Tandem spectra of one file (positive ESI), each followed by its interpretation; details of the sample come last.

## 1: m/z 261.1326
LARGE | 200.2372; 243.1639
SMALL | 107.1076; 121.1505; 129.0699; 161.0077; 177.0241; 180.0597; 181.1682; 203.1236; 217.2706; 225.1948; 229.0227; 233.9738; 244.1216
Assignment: Tentative composition C10H22NaO6+. This scan alone may not settle the call. Much of the strong signal is not assigned to this ion. It comes off at 162 s.

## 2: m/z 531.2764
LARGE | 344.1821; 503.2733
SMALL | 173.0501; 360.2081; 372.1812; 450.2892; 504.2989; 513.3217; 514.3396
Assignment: Composition C30H31N10+; not identified further. This scan alone may not settle the call. Much of the strong signal is not assigned to this ion. It comes off at 205 s.

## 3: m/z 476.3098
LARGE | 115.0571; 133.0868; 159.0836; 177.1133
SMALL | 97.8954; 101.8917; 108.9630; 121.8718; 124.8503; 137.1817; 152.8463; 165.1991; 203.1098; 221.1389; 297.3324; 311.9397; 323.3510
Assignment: Likely decaethylene glycol, OCCOCCOCCOCCOCCOCCOCCOCCOCCOCCO (C20H42O11, [M+NH4]+). This scan alone may not settle the call. (p = 0.72). It comes off at 158 s.
Fragment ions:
- m/z 133.0868 C6H13O3+
- m/z 177.1133 C8H17O4+
- m/z 221.1389 C10H21O5+
Structure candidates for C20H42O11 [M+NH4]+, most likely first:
- 72% decaethylene glycol, OCCOCCOCCOCCOCCOCCOCCOCCOCCOCCO
- 28% none of these

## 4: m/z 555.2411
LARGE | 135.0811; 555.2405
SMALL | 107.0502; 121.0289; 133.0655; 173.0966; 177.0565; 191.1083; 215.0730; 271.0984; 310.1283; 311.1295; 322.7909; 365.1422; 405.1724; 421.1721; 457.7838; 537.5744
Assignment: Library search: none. No confident formula. Small ions: 135.0811 C9H11O+, 107.0502 C7H7O+. It comes off at 229 s.

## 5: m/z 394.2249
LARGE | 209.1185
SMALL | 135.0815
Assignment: [M+NH4]+ of C21H28O6; best candidate, uncertain: Bisphenol A bis(2,3-dihydroxypropyl) ether, CC(C)(c1ccc(OCC(O)CO)cc1)c1ccc(OCC(O)CO)cc1. Likely class: Benzene and substituted derivatives. This scan alone may not settle the call. (p = 0.56). It comes off at 164 s.
Fragment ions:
- m/z 135.0815 C9H11O+
- m/z 209.1185 C12H17O3+
Structure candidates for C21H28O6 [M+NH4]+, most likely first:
- 56% Bisphenol A bis(2,3-dihydroxypropyl) ether, CC(C)(c1ccc(OCC(O)CO)cc1)c1ccc(OCC(O)CO)cc1
- 44% none of these

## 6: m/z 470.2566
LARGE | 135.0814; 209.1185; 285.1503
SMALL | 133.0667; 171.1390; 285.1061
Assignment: Likely CC(C)(c1ccc(OCC(O)CO)cc1)c1ccc(OCC(O)COc2ccccc2)cc1 (C27H32O6, [M+NH4]+). Likely class: Benzene and substituted derivatives. (p = 0.79). It comes off at 234 s.
Fragment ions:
- m/z 135.0814 C9H11O+
- m/z 171.1390 C10H19O2+
- m/z 209.1185 C12H17O3+
- m/z 285.1503 C18H21O3+
Structure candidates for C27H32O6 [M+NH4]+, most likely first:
- 79% CC(C)(c1ccc(OCC(O)CO)cc1)c1ccc(OCC(O)COc2ccccc2)cc1
- 21% none of these

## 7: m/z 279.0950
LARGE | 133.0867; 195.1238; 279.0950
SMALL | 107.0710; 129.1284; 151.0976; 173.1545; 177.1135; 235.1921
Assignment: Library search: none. No confident formula. Small ions: 133.0867 C6H13O3+, 107.0710 C4H11O3+. It comes off at 221 s.

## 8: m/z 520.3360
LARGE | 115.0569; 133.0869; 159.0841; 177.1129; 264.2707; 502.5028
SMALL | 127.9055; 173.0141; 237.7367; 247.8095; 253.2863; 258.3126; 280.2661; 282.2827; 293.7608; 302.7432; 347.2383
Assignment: Composition C22H50NO12+; not identified further. This scan alone may not settle the call. (p = 0.92). It comes off at 158 s.
Fragment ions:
- m/z 133.0869 C6H13O3+
- m/z 177.1129 C8H17O4+
- m/z 264.2707 C18H34N+
- m/z 280.2661 C18H34NO+

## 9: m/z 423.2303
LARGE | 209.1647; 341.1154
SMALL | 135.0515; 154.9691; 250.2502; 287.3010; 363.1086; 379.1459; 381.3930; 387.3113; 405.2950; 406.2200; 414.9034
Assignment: Tentative composition C25H31N2O4+. This scan alone may not settle the call. It comes off at 200 s.

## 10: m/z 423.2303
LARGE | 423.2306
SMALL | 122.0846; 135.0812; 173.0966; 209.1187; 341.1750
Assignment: Tentative composition C25H31N2O4+. (p = 0.89). It comes off at 199 s.
Fragment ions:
- m/z 122.0846 C7H10N2+•
- m/z 135.0812 C9H11O+
- m/z 173.0966 C12H13O+
- m/z 209.1187 C12H17O3+
- m/z 423.2306 C25H31N2O4+ precursor

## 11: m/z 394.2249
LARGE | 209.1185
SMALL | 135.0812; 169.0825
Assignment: Tentative composition C21H32NO6+. Likely class: Benzene and substituted derivatives. (p = 0.89). It comes off at 173 s.
Fragment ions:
- m/z 135.0812 C9H11O+
- m/z 209.1185 C12H17O3+

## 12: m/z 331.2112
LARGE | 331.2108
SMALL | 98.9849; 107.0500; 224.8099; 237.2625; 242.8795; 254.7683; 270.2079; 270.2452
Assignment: Tentative composition C15H32NaO6+. This ion alone may not settle the call. It comes off at 179 s.

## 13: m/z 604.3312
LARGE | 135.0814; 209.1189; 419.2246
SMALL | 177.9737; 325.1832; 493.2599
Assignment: Likely CC(C)(c1ccc(O)cc1)c1ccc(OCC(O)COc2ccc(C(C)(C)c3ccc(OCC(O)CO)cc3)cc2)cc1 (C36H42O7, [M+NH4]+). Likely class: Benzene and substituted derivatives. (p = 0.75). It comes off at 236 s.
Fragment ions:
- m/z 135.0814 C9H11O+
- m/z 209.1189 C12H17O3+
- m/z 419.2246 C27H31O4+
- m/z 493.2599 C30H37O6+
Structure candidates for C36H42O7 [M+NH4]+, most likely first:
- 75% CC(C)(c1ccc(O)cc1)c1ccc(OCC(O)COc2ccc(C(C)(C)c3ccc(OCC(O)CO)cc3)cc2)cc1
- 4% CC(C)(c1ccc(OCC(O)CO)cc1)c1ccc(Oc2ccc(C(C)(C)c3ccc(OCC(O)CO)cc3)cc2)cc1
- 21% none of these

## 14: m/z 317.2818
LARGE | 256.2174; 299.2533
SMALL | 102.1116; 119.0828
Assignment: Composition C17H37N2O3+; not identified further. This scan alone may not settle the call. Much of the strong signal is not assigned to this ion. It comes off at 199 s.

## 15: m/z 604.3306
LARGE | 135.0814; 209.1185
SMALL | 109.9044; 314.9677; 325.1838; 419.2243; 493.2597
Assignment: Likely CC(C)(c1ccc(O)cc1)c1ccc(OCC(O)COc2ccc(C(C)(C)c3ccc(OCC(O)CO)cc3)cc2)cc1 (C36H42O7, [M+NH4]+). Likely class: Benzene and substituted derivatives. (p = 0.75). It comes off at 227 s.
Fragment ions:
- m/z 135.0814 C9H11O+
- m/z 209.1185 C12H17O3+
- m/z 419.2243 C27H31O4+
- m/z 493.2597 C30H37O6+
Structure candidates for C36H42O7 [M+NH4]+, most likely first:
- 75% CC(C)(c1ccc(O)cc1)c1ccc(OCC(O)COc2ccc(C(C)(C)c3ccc(OCC(O)CO)cc3)cc2)cc1
- 4% CC(C)(c1ccc(OCC(O)CO)cc1)c1ccc(Oc2ccc(C(C)(C)c3ccc(OCC(O)CO)cc3)cc2)cc1
- 21% none of these

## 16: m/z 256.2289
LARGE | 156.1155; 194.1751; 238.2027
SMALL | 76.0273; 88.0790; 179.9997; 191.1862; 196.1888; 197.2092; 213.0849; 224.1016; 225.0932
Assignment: Tentative composition C15H30NO2+. This scan alone may not settle the call. Much of the strong signal is not assigned to this ion. It comes off at 185 s.

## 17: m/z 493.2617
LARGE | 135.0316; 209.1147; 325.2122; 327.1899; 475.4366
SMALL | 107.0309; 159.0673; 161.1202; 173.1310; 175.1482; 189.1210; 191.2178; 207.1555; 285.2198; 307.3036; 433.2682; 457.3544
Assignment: Composition C30H37O6+; not identified further. This scan alone may not settle the call. Much of the strong signal is not assigned to this ion. It comes off at 236 s.

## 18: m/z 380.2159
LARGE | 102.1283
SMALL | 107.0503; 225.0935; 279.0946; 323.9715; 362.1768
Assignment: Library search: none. Candidate ion formulas, none certain: C25H31ClN+, score 0.28. Small ions: 107.0503 C7H7O+, 102.1283 C6H16N+. It comes off at 213 s.

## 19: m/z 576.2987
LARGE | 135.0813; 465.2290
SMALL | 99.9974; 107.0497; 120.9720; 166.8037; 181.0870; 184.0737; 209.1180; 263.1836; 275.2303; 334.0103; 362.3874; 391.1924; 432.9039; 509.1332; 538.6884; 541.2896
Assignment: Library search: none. No confident formula. Small ions: 135.0813 C9H11O+, 107.0497 C7H7O+. It comes off at 224 s.

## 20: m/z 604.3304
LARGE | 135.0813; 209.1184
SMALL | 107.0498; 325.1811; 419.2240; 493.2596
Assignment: Likely CC(C)(c1ccc(O)cc1)c1ccc(OCC(O)COc2ccc(C(C)(C)c3ccc(OCC(O)CO)cc3)cc2)cc1 (C36H42O7, [M+NH4]+). Likely class: Benzene and substituted derivatives. (p = 0.75). It comes off at 215 s.
Fragment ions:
- m/z 135.0813 C9H11O+
- m/z 209.1184 C12H17O3+
- m/z 325.1811 C21H25O3+
- m/z 419.2240 C27H31O4+
- m/z 493.2596 C30H37O6+
Structure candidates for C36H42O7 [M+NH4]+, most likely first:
- 75% CC(C)(c1ccc(O)cc1)c1ccc(OCC(O)COc2ccc(C(C)(C)c3ccc(OCC(O)CO)cc3)cc2)cc1
- 4% CC(C)(c1ccc(OCC(O)CO)cc1)c1ccc(Oc2ccc(C(C)(C)c3ccc(OCC(O)CO)cc3)cc2)cc1
- 21% none of these

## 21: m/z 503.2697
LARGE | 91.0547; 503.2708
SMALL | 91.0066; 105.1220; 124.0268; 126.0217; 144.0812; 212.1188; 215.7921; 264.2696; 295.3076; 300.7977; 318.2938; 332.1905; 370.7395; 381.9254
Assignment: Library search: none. No confident formula. Small ions: 144.0812 C10H10N+, 91.0547 C7H7+. It comes off at 200 s.

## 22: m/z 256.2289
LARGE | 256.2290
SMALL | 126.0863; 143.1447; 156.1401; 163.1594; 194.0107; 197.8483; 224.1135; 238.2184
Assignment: Tentative composition C15H30NO2+. This scan alone may not settle the call. (p = 0.89). It comes off at 184 s.
Fragment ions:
- m/z 143.1447 C9H19O+
- m/z 156.1401 C9H18NO+
- m/z 238.2184 C15H28NO+ loss of H2O
- m/z 256.2290 C15H30NO2+ precursor

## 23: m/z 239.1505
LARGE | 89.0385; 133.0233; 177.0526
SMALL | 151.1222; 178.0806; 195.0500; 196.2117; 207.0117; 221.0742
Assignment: Composition C10H23O6+; not identified further. This scan alone may not settle the call. Much of the strong signal is not assigned to this ion. It comes off at 161 s.

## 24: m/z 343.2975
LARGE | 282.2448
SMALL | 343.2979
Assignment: Tentative composition C19H39N2O3+. (p = 0.89). It comes off at 235 s.
Fragment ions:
- m/z 282.2448 C17H32NO2+ loss of C2H7NO
- m/z 343.2979 C19H39N2O3+ precursor

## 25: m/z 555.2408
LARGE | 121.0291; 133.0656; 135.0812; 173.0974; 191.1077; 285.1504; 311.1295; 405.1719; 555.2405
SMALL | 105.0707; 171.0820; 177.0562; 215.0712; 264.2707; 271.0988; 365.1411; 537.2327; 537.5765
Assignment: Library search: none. Candidate ion formulas, none certain: C34H35O7+, score 0.85. The first would be C34H34O7 as [M+H]+. Assuming C34H35O7+: fragments: 537.2327 C34H33O6+, 405.1719 C25H25O5+, 365.1411 C22H21O5+, 311.1295 C19H19O4+, 285.1504 C18H21O3+, 271.0988 C16H15O4+, 215.0712 C13H11O3+, 191.1077 C12H15O2+, 177.0562 C10H9O3+, 173.0974 C12H13O+, 171.0820 C12H11O+, 135.0812 C9H11O+, 133.0656 C9H9O+, 121.0291 C7H5O2+, 105.0707 C8H9+. It comes off at 244 s.

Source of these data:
Organism or sample type: Homo sapiens
Mass spectrometer: LTQ Orbitrap Velos
Preparation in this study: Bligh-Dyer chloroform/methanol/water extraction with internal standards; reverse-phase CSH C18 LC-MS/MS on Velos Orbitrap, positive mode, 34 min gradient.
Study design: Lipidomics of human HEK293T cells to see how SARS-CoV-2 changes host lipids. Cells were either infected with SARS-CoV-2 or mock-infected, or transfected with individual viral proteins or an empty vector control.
Treatment: viral protein NSP7 plasmid
Material: cells
Time: 48 h
Strain: HEK293T
Study: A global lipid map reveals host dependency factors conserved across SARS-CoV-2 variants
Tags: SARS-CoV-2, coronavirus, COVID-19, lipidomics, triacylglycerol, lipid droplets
